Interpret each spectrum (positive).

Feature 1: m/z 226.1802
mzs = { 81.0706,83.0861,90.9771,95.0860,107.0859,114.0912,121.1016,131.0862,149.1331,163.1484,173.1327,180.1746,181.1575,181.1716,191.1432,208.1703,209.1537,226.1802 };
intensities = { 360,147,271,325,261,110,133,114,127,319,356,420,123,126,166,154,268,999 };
Mass differences fit NH3 to 209.1537, H2O to 208.1703, H2O + NH3 to 191.1432, CH2O2 to 180.1746. The ion is C13H24NO2+. Estimated probability 1.00. Retention 173 s. CE 25.

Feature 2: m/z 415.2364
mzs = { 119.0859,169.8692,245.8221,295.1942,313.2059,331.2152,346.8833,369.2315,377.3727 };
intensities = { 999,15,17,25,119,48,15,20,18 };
Small ions: 119.0859 C9H11+. Candidate ion formulas, none certain: C20H36N2O5P+ (score 0.09, explains 79%). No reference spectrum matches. The spectrum may be mixed. Retention 167 s. CE 25.

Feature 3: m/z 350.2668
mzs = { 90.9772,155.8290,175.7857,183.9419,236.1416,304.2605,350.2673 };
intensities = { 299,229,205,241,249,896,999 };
The ion is C19H37NNaO3+. Another ion of the same compound would help confirm this. Retention 167 s. CE 25.

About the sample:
Source: Homo sapiens
Mass spectrometer: Thermo Q Exactive Orbitrap
Sample: material: renal cancer cells; medium: DMEM with 10% fetal bovine serum; method: positive ion mode; strain: RCC4; extract: methanol-chloroform lipid extraction; genotype: STBD1 knockdown (shSTBD1)
Title: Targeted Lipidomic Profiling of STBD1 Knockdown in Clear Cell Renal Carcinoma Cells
